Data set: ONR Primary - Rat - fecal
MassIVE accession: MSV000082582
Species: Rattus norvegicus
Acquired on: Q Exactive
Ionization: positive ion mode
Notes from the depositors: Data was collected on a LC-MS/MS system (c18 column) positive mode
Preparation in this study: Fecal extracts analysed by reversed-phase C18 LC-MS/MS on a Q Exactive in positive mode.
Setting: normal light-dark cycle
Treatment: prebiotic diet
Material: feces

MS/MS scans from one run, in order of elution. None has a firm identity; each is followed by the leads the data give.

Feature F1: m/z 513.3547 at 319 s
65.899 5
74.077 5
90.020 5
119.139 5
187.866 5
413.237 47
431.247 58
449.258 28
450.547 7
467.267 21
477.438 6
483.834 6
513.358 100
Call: Ion formula probably C30H50NaO5+. A better scan would help confirm this. Some main peaks are unassigned, so the spectrum may be mixed.

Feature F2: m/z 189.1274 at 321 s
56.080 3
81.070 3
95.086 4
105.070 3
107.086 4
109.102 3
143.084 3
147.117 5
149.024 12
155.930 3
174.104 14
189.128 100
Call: Ion formula probably C13H17O+.
Peak assignments: 81.070 = C6H9+ | 95.086 = C7H11+ loss of C6H6O | 105.070 = C8H9+ loss of C5H8O | 107.086 = C8H11+ loss of C5H6O | 109.102 = C8H13+ loss of C5H4O | 147.117 = C11H15+ loss of C2H2O | 174.104 = C12H14O+• | 189.128 = precursor
Candidates, with the chance of each: CC(C)=C1C=CC2CC=C(C=O)CC12 as [M+H]+: 17% | CC(=O)C=CC12OC1(C)CC(O)CC2(C)C as [M+H-2H2O]+: 4% | 7-oxapentacyclo[7.5.0.01,6.02,11.02,12]tetradec-13-ene, C1=CC23C4COC2CCCC32C1C2C4 as [M+H]+: 4% | not listed: 75%

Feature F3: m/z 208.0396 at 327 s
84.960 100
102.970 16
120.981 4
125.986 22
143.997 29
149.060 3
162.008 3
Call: Likely calcium adduct ion: CaC7H10N3O2+.
